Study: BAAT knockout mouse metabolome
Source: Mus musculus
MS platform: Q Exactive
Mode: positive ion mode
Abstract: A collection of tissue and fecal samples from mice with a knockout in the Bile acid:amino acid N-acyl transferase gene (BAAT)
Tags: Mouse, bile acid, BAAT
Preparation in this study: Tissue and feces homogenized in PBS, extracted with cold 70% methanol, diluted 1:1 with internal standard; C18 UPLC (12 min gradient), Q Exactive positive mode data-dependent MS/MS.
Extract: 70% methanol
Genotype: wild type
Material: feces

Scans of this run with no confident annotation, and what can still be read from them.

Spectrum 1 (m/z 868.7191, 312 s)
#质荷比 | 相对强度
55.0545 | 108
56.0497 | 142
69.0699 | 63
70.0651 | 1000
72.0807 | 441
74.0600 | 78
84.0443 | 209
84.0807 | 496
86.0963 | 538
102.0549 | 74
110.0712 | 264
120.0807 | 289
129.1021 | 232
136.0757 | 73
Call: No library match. No formula scored well. Low-mass fragments fit 136.0757 C8H10NO+, 129.1021 C6H13N2O+, 120.0807 C8H10N+, 110.0712 C5H8N3+, 102.0549 C4H8NO2+, 86.0963 C5H12N+, 84.0807 C5H10N+, 84.0443 C4H6NO+, 74.0600 C3H8NO+, 72.0807 C4H10N+, 70.0651 C4H8N+, 69.0699 C5H9+, 56.0497 C3H6N+, 55.0545 C4H7+. Possible markers: 120.0807 (phenylalanine immonium), 110.0712 (histidine immonium), 86.0963 (leucine or isoleucine immonium).

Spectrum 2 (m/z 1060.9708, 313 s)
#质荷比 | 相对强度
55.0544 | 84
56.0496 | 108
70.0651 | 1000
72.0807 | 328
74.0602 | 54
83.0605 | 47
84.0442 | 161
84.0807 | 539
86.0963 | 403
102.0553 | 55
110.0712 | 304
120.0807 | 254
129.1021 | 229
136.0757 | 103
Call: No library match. No formula scored well. Low-mass fragments fit 136.0757 C8H10NO+, 129.1021 C6H13N2O+, 120.0807 C8H10N+, 110.0712 C5H8N3+, 102.0553 C4H8NO2+, 86.0963 C5H12N+, 84.0807 C5H10N+, 84.0442 C4H6NO+, 74.0602 C3H8NO+, 72.0807 C4H10N+, 70.0651 C4H8N+, 56.0496 C3H6N+, 55.0544 C4H7+. Possible markers: 120.0807 (phenylalanine immonium), 110.0712 (histidine immonium), 86.0963 (leucine or isoleucine immonium).

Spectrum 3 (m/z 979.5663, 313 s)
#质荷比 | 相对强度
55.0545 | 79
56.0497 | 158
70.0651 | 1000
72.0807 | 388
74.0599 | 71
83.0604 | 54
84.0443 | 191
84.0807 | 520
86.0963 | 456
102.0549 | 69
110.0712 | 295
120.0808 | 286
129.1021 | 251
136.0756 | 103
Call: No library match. No formula scored well. Low-mass fragments fit 136.0756 C8H10NO+, 129.1021 C6H13N2O+, 120.0808 C8H10N+, 110.0712 C5H8N3+, 102.0549 C4H8NO2+, 86.0963 C5H12N+, 84.0807 C5H10N+, 84.0443 C4H6NO+, 83.0604 C4H7N2+, 74.0599 C3H8NO+, 72.0807 C4H10N+, 70.0651 C4H8N+, 56.0497 C3H6N+, 55.0545 C4H7+. Possible markers: 120.0808 (phenylalanine immonium), 110.0712 (histidine immonium), 86.0963 (leucine or isoleucine immonium).
